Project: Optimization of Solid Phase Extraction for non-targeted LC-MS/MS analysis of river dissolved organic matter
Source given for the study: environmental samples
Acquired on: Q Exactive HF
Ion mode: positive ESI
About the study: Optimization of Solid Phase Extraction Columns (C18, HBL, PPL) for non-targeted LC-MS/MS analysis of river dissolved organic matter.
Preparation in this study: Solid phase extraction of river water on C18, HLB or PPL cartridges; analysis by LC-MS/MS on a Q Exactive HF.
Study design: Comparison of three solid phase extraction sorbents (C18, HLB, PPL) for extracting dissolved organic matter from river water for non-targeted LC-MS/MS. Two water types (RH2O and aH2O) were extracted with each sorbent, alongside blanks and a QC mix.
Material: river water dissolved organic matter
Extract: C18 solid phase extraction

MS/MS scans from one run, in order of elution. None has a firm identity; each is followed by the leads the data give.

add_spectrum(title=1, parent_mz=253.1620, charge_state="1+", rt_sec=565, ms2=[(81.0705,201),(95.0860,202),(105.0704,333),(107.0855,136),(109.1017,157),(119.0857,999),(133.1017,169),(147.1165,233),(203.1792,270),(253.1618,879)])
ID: Ranked ion formulas (unconfirmed): C15H25OS+, score 0.66. If C15H25OS+: fragments: 203.1792 C15H23+, 147.1165 C11H15+, 133.1017 C10H13+, 119.0857 C9H11+, 109.1017 C8H13+, 107.0855 C8H11+, 105.0704 C8H9+, 95.0860 C7H11+, 81.0705 C6H9+.

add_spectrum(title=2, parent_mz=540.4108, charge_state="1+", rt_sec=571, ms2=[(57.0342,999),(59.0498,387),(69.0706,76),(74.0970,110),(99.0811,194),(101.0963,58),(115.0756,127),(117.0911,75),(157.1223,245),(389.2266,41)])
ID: Likely formula C27H54O9 ([M+NH4]+, ion C27H58NO9+). Estimated probability 0.87.
Peak formulas, by exact mass: 57.0342: C3H5O+; 59.0498: C3H7O+; 69.0706: C5H9+; 99.0811: C6H11O+; 101.0963: C6H13O+; 115.0756: C6H11O2+; 117.0911: C6H13O2+; 157.1223: C9H17O2+
Chance of each structure for C27H54O9 [M+NH4]+: C=CCOCC(C)OCC(C)OCC(C)OCC(C)OCC(C)OCC(C)OCC(C)OCC(C)O (in silico) (19%); C=CCOC(C)COC(C)COC(C)COC(C)COC(C)COC(C)COC(C)COC(C)CO (in silico) (3%); none of these (78%)

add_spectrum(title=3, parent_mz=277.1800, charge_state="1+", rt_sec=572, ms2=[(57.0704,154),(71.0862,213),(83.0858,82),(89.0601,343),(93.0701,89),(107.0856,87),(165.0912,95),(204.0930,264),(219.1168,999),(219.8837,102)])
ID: Ion formula probably C17H25O3+. Some main peaks are unassigned, so the spectrum may be mixed.
